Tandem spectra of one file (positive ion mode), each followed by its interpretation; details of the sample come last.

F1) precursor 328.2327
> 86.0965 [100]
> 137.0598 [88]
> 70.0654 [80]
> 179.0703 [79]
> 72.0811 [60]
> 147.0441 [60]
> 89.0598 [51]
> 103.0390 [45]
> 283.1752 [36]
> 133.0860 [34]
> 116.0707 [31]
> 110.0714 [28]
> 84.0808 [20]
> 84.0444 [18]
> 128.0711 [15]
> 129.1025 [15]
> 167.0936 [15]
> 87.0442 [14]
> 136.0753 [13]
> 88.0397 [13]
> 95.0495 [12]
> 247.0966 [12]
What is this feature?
Ion formula C14H34NO7+; adduct and structure open. A better scan would help confirm this. It comes off at 1.5 min.
Peak assignments: 87.0442: C4H7O2+; 89.0598: C4H9O2+; 95.0495: C6H7O+; 103.0390: C4H7O3+; 137.0598: C8H9O2+; 167.0936: C9H13NO2+•; 283.1752: C12H27O7+ (loss of C2H7N)

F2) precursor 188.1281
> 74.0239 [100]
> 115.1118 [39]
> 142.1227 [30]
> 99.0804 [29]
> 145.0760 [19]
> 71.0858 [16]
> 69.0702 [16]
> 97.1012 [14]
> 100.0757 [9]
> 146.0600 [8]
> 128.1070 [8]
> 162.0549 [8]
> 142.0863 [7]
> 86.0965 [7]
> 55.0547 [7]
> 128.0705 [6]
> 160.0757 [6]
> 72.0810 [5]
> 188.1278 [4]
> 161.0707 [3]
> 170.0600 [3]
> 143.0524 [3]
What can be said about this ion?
[M+H]+ of C9H17NO3; best candidate, uncertain: 2-amino-4-oxononanoic acid, CCCCCC(=O)CC(N)C(=O)O. It comes off at 1.6 min.
Peak assignments: 55.0547: C4H7+; 69.0702: C5H9+; 71.0858: C5H11+; 72.0810: C4H10N+; 74.0239: C2H4NO2+; 86.0965: C5H12N+; 97.1012: C7H13+ (loss of C2H5NO3); 99.0804: C6H11O+ (loss of C3H7NO2); 100.0757: C5H10NO+ (loss of C4H8O2); 115.1118: C7H15O+ (loss of C2H3NO2); 128.0705: C6H10NO2+ (loss of C3H8O); 128.1070: C7H14NO+ (loss of C2H4O2); 142.0863: C7H12NO2+ (loss of C2H6O); 142.1227: C8H16NO+ (loss of CH2O2); 188.1278: C9H18NO3+ precursor
Structure candidates for C9H17NO3 [M+H]+, most likely first: 2-amino-4-oxononanoic acid, CCCCCC(=O)CC(N)C(=O)O: 66%; other: 34%

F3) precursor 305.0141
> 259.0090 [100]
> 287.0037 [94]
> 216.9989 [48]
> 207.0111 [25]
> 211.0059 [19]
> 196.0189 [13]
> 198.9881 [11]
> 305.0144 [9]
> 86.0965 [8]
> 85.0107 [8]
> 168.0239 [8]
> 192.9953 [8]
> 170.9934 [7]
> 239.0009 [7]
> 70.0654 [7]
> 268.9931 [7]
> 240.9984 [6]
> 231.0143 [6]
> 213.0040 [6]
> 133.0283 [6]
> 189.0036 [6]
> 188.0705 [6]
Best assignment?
Losses from the precursor: H2O to 287.0037, CH2O2 to 259.0090. Formula candidates: C11H13O6S2+, score 0.79. The first would be C11H12O6S2 as [M+H]+. Under C11H13O6S2+: assigned ions: 287.0037 C11H11O5S2+, 268.9931 C11H9O4S2+, 259.0090 C10H11O4S2+, 240.9984 C10H9O3S2+, 239.0009 C10H7O5S+, 231.0143 C9H11O3S2+, 216.9989 C8H9O3S2+, 213.0040 C9H9O2S2+, 211.0059 C9H7O4S+, 207.0111 C10H7O3S+, 198.9881 C8H7O2S2+, 192.9953 C9H5O3S+, 189.0036 C7H9O2S2+, 133.0283 C8H5O2+, 85.0107 C4H5S+. It comes off at 1.6 min.

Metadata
Source given for the study: environmental samples
Mass spectrometer: Q Exactive
Study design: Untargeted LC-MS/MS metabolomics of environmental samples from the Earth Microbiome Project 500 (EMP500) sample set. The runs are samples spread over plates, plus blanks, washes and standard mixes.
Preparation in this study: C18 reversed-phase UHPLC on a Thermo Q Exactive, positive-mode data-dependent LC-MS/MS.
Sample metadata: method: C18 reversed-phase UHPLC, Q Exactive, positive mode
Study: EMP 500 Metabolomics
Tags: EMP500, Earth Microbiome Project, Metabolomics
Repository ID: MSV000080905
